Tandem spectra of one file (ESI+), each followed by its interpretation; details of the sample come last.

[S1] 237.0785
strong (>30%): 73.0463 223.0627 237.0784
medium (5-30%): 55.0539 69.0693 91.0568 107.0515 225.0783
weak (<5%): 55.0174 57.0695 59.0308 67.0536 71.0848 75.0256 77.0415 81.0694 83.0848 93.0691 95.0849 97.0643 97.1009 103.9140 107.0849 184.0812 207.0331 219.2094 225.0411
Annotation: Reads as siloxane background ion. Estimated probability 0.95. RT 14.6 min.

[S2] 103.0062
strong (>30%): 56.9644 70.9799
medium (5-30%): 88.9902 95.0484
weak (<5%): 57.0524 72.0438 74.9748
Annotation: Probably not a sample metabolite as such: calcium adduct ion, CaC2H7O2+. Estimated probability 0.87. RT 14.6 min.

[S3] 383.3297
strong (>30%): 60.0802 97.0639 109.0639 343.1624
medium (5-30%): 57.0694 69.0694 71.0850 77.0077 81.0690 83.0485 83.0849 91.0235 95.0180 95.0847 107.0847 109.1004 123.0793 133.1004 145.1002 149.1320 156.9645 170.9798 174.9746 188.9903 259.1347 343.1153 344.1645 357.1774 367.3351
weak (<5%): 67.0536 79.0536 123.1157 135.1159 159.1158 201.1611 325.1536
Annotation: Ion formula probably C27H43O+. This scan alone may not settle the call. Much of the strong signal is not assigned to this ion. RT 14.6 min.

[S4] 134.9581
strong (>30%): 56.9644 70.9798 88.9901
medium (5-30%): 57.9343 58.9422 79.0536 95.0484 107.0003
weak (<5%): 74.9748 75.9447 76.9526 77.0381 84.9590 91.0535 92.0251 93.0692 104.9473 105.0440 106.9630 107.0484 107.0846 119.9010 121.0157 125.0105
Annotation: No confident formula. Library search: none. RT 14.6 min.

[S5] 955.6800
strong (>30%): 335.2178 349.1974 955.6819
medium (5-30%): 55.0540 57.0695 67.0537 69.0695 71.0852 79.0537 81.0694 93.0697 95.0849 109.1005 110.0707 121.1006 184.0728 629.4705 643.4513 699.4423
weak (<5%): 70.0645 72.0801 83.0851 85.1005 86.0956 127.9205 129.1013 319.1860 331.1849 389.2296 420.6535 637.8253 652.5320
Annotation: Ion formula probably C55H96NaO11+. RT 14.6 min.
Peaks:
955.6819 C55H96NaO11+ precursor
629.4705 C37H66NaO6+
389.2296 C23H33O5+
349.1974 C20H29O5+
335.2178 C18H32NaO4+
331.1849 C18H28NaO4+
319.1860 C17H28NaO4+
121.1006 C9H13+
109.1005 C8H13+
95.0849 C7H11+
93.0697 C7H9+
85.1005 C6H13+
81.0694 C6H9+
79.0537 C6H7+
71.0852 C5H11+
69.0695 C5H9+
67.0537 C5H7+
57.0695 C4H9+
55.0540 C4H7+

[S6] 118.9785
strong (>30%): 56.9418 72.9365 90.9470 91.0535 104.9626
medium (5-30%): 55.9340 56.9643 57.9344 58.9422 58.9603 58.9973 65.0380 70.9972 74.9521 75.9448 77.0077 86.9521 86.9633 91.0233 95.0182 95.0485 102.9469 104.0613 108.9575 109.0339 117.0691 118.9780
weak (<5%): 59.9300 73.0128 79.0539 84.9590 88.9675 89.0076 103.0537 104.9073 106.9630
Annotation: Reads as inorganic or metal-containing ion. Estimated probability 0.80. RT 14.6 min.

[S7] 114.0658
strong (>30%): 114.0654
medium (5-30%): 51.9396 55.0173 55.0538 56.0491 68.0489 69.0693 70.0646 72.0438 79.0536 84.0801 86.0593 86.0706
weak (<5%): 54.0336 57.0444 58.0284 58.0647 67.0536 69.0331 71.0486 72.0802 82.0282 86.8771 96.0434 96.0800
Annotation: Likely formula C4H7N3O ([M+H]+, ion C4H8N3O+). RT 14.6 min.

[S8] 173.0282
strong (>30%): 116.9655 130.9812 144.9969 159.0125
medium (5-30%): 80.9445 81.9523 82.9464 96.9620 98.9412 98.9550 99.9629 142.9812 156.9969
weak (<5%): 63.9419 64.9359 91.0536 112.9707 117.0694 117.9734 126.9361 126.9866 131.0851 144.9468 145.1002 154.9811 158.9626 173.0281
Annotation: Reads as inorganic or metal-containing ion. This scan alone may not settle the call. Estimated probability 0.78. RT 14.6 min.

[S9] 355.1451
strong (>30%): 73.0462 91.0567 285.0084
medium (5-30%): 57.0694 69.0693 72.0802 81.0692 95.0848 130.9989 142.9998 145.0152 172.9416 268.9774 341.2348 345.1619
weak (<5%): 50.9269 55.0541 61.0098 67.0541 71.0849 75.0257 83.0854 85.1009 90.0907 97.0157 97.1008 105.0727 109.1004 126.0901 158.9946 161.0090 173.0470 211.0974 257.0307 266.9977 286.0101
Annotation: Reads as siloxane background ion. Estimated probability 0.95. RT 14.6 min.

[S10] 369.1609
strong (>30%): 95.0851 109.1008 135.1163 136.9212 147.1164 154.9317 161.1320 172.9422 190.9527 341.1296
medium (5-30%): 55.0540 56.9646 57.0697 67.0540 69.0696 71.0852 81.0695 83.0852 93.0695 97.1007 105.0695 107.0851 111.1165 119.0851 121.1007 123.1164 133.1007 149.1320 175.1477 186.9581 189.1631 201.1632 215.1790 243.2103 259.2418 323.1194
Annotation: Neutral losses: C2H4 to 341.1296. Low-mass fragments fit 149.1320 C11H17+, 147.1164 C11H15+, 135.1163 C10H15+, 133.1007 C10H13+, 123.1164 C9H15+, 121.1007 C9H13+, 119.0851 C9H11+, 111.1165 C8H15+, 109.1008 C8H13+, 107.0851 C8H11+, 105.0695 C8H9+, 97.1007 C7H13+, 95.0851 C7H11+, 93.0695 C7H9+, 83.0852 C6H11+, 81.0695 C6H9+, 71.0852 C5H11+, 69.0696 C5H9+, 67.0540 C5H7+, 57.0697 C4H9+, 55.0540 C4H7+. No confident formula. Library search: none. RT 14.6 min.

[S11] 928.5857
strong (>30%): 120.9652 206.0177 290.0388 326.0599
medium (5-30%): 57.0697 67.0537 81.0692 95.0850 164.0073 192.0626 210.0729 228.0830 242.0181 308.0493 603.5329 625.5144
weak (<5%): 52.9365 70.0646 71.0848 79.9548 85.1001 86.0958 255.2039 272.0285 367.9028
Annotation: Tentatively CCCCCCCCC=CCCCCCCCC(=O)OCC(COP(=O)(O)OCCNCC1(O)OCC(O)C(O)C1O)OC(=O)CCCCCCCC=CCCCCCCCC or a related isomer (C47H88NO13P, [M+Na]+). Class: Glycerophospholipids. Estimated probability 0.52. RT 14.6 min.
Peaks:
326.0599 C8H18NNaO9P+
308.0493 C8H16NNaO8P+
290.0388 C8H14NNaO7P+
272.0285 C8H12NNaO6P+
242.0181 C7H10NNaO5P+
228.0830 C8H15NNaO5+
210.0729 C8H13NNaO4+
206.0177 C4H10NNaO5P+
192.0626 C8H11NNaO3+
164.0073 C2H8NNaO4P+
95.0850 C7H11+
81.0692 C6H9+
67.0537 C5H7+
57.0697 C4H9+
Chance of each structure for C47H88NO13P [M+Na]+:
CCCCCCCCC=CCCCCCCCC(=O)OCC(COP(=O)(O)OCCNCC1(O)OCC(O)C(O)C1O)OC(=O)CCCCCCCC=CCCCCCCCC, p=0.21
not listed, p=0.79

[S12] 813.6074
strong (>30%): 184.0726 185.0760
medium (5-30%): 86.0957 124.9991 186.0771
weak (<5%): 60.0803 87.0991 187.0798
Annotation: Ion formula probably C45H86N2O8P+. Another ion of the same compound would help confirm this. Estimated probability 0.80. RT 14.7 min.
Peaks:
184.0726 C5H15NO4P+
124.9991 C2H6O4P+
86.0957 C5H12N+

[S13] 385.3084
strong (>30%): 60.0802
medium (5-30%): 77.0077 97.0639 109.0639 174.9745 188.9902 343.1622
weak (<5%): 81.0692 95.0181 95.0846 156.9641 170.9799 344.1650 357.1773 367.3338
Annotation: Ion formula probably C26H41O2+. This spectrum alone may not be enough to confirm it. Much of the strong signal is not assigned to this ion. RT 14.7 min.

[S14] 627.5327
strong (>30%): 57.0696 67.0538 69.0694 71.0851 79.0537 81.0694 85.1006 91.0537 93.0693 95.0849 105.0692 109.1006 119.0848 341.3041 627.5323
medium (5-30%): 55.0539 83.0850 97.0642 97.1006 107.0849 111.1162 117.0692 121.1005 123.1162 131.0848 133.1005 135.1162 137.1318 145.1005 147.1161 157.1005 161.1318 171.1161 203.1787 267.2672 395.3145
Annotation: Ion formula probably C41H71O4+. Estimated probability 0.51. RT 14.7 min.
Peaks:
627.5323 C41H71O4+ precursor
267.2672 C18H35O+
203.1787 C15H23+
171.1161 C13H15+
161.1318 C12H17+
157.1005 C12H13+
147.1161 C11H15+
145.1005 C11H13+
137.1318 C10H17+
135.1162 C10H15+
133.1005 C10H13+
131.0848 C10H11+
123.1162 C9H15+
121.1005 C9H13+
119.0848 C9H11+
117.0692 C9H9+
111.1162 C8H15+
109.1006 C8H13+
107.0849 C8H11+
105.0692 C8H9+
97.1006 C7H13+
97.0642 C6H9O+
95.0849 C7H11+
93.0693 C7H9+
91.0537 C7H7+
85.1006 C6H13+
83.0850 C6H11+
81.0694 C6H9+
79.0537 C6H7+
71.0851 C5H11+
69.0694 C5H9+
67.0538 C5H7+
57.0696 C4H9+
55.0539 C4H7+

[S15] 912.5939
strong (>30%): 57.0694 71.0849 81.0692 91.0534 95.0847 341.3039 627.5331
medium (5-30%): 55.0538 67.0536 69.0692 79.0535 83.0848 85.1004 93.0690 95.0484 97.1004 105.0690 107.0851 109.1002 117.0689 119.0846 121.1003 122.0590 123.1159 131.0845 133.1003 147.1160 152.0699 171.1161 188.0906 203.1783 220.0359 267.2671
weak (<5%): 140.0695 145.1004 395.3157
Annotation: Ion formula probably C49H87NO12P+. Estimated probability 0.67. RT 14.7 min.
Peaks:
267.2671 C18H35O+
220.0359 C7H11NO5P+
203.1783 C15H23+
188.0906 C8H14NO4+
171.1161 C13H15+
152.0699 C8H10NO2+
147.1160 C11H15+
145.1004 C11H13+
140.0695 C7H10NO2+
133.1003 C10H13+
131.0845 C10H11+
123.1159 C9H15+
122.0590 C7H8NO+
121.1003 C9H13+
119.0846 C9H11+
117.0689 C9H9+
109.1002 C8H13+
107.0851 C8H11+
105.0690 C8H9+
97.1004 C7H13+
95.0847 C7H11+
95.0484 C6H7O+
93.0690 C7H9+
91.0534 C7H7+
85.1004 C6H13+
83.0848 C6H11+
81.0692 C6H9+
79.0535 C6H7+
71.0849 C5H11+
69.0692 C5H9+
67.0536 C5H7+
57.0694 C4H9+
55.0538 C4H7+
Chance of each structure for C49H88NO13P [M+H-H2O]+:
CCCCCC=CCC=CCC=CCC=CCCCC(=O)OC(COC(=O)CCCCCCCCCCCCCCCCC)COP(=O)(O)OCCNCC1(O)OCC(O)C(O)C1O, p=0.29
not listed, p=0.71

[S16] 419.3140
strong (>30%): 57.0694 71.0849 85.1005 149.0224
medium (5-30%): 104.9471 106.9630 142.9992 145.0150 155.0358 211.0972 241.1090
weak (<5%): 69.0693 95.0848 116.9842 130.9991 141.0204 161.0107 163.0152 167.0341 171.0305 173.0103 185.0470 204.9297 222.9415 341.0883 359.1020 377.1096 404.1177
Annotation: Tentatively Diisononyl phthalate, CC(C)CCCCCCOC(=O)c1ccccc1C(=O)OCCCCCCC(C)C or a related isomer (C26H42O4, [M+H]+). Class: Benzene and substituted derivatives. This scan alone may not settle the call. Estimated probability 0.55. RT 14.7 min.
Peaks:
149.0224 C8H5O3+
85.1005 C6H13+
71.0849 C5H11+
57.0694 C4H9+
Chance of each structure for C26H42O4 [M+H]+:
Diisononyl phthalate, CC(C)CCCCCCOC(=O)c1ccccc1C(=O)OCCCCCCC(C)C, p=0.55
Dinonyl phthalate, CCCCCCCCCOC(=O)c1ccccc1C(=O)OCCCCCCCCC, p=0.05
Bis(3,5,5-trimethylhexyl) phthalate, CC(CCOC(=O)c1ccccc1C(=O)OCCC(C)CC(C)(C)C)CC(C)(C)C, p=0.05
Maxacalcitol, C=C1C(=CC=C2CCCC3(C)C2CCC3C(C)OCCC(C)(C)O)CC(O)CC1O, p=0.03
not listed, p=0.32

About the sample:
Instrument: Orbitrap Fusion Lumos
This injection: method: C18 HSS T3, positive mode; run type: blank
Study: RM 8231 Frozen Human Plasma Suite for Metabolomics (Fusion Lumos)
